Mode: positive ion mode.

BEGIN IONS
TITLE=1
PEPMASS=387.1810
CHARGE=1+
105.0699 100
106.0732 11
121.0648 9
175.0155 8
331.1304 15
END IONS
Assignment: C22H27O6+; most likely C22H26O6 as [M+H]+. No structure assigned. Confidence 0.76. tR 0.5 min.
Candidates for C22H26O6 [M+H]+, with the chance of each: 51% Cc1ccc(C2OC3COC(c4ccc(C)cc4)OC3C(C(O)CO)O2)cc1 | 5% Cc1ccc(C2OCC(C(O)C(O)C3COC(c4ccc(C)cc4)O3)O2)cc1 | 44% not listed
Annotated peaks: 105.0699: C8H9+ | 121.0648: C8H9O+

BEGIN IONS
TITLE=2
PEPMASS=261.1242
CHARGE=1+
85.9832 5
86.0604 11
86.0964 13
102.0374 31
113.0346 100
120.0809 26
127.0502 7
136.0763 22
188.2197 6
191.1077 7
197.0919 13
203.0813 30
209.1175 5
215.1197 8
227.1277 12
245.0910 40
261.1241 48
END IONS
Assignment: Best ion formula, uncertain: C14H17N2O3+. This scan alone may not settle the call. Confidence 0.86. tR 0.7 min.
Candidates for C14H16N2O3 [M+H]+, with the chance of each: 12% cyclo(Phe-4-Hyp), O=C1C(Cc2ccccc2)N=C(O)C2CC(O)CN12 | 12% cyclo(tyrosyl-prolyl), O=C1NC(Cc2ccc(O)cc2)C(=O)N2CCCC12 | 6% cyclo(-L-Phe-D-6-Hyp), O=C1C(Cc2ccccc2)N=C(O)C2(O)CCCN12 | 70% not listed
Annotated peaks: 86.0604: C4H8NO+ | 86.0964: C5H12N+ | 113.0346: C4H5N2O2+ | 120.0809: C8H10N+ | 127.0502: C5H7N2O2+ | 136.0763: C8H10NO+ | 197.0919: C9H13N2O3+ | 203.0813: C11H11N2O2+ | 245.0910: C13H13N2O3+ | 261.1241: precursor

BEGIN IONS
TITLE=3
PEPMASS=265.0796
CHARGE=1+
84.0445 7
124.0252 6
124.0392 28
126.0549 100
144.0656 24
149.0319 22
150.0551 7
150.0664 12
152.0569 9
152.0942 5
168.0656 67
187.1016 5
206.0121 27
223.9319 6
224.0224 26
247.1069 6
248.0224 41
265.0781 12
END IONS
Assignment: [M+Na]+ of C10H14N2O5, probably Thymidine, Cc1cn(C2CC(O)C(CO)O2)c(=O)[nH]c1=O. Class: Pyrimidine nucleosides. This ion alone may not settle the call. Confidence 0.74. tR 0.7 min.
Annotated peaks: 84.0445: C4H6NO+ | 124.0392: C6H6NO2+ | 126.0549: C6H8NO2+ | 144.0656: C6H10NO3+ | 149.0319: C5H6N2NaO2+ | 150.0551: C8H8NO2+ | 168.0656: C8H10NO3+ | 265.0781: precursor

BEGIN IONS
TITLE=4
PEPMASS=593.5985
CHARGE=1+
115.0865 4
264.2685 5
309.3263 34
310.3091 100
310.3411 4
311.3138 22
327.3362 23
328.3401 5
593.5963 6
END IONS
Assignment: Ion formula C38H77N2O2+; adduct and structure open. tR 0.7 min.

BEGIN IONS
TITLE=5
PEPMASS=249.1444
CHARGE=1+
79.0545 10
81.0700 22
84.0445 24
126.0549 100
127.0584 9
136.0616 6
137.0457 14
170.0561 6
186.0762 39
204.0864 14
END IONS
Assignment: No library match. Candidate ion formulas, none certain: C10H21N2O5+, score 0.25. Mass differences fit C2H7N to 204.0864. Fragments with one fitting formula: 137.0457 C5H5N4O+, 136.0616 C5H6N5+, 84.0445 C4H6NO+, 81.0700 C6H9+, 79.0545 C6H7+. Often a marker: 84.0445 (glutamate or glutamine fragment); isomers are possible. tR 1.0 min.

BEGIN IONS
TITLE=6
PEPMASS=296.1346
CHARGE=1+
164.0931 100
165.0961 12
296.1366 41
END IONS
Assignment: [M+H]+ of C12H17N5O4; a weak lead is n6-ethyladenosine, CCNc1ncnc2c1ncn2C1OC(CO)C(O)C1O or something close to it. This scan alone may not settle the call. Confidence 0.55. tR 1.0 min.
Candidates for C12H17N5O4 [M+H]+, with the chance of each: 30% N6,N6-Dimethyladenosine, CN(C)c1ncnc2c1ncn2C1OC(CO)C(O)C1O | 3% n6-ethyladenosine, CCNc1ncnc2c1ncn2C1OC(CO)C(O)C1O | 67% not listed
Annotated peaks: 164.0931: C7H10N5+ | 296.1366: precursor

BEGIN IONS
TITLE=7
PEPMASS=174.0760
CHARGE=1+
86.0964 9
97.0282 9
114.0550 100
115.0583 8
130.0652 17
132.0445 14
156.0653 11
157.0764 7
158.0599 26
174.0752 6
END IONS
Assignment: C7H12NO4+; most likely C7H11NO4 as [M+H]+. No structure assigned. Confidence 0.71. tR 1.0 min.
Annotated peaks: 86.0964: C5H12N+ | 97.0282: C5H5O2+ | 114.0550: C5H8NO2+ | 156.0653: C7H10NO3+ | 174.0752: precursor

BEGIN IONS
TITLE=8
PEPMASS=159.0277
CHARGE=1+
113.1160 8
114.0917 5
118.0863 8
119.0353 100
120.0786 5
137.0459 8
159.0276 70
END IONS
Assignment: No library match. Formula: undetermined. Fragments with one fitting formula: 119.0353 C5H3N4+. tR 1.4 min.

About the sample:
Organism or sample type: Homo sapiens
Instrument: Q Exactive
Aspergillus reads: absent
Clinical group: cystic fibrosis
Material: sputum
Extract: methanol, then water/methanol 4:1
Treatment: tobramycin
Method: HILIC positive DDA Q Exactive
Title: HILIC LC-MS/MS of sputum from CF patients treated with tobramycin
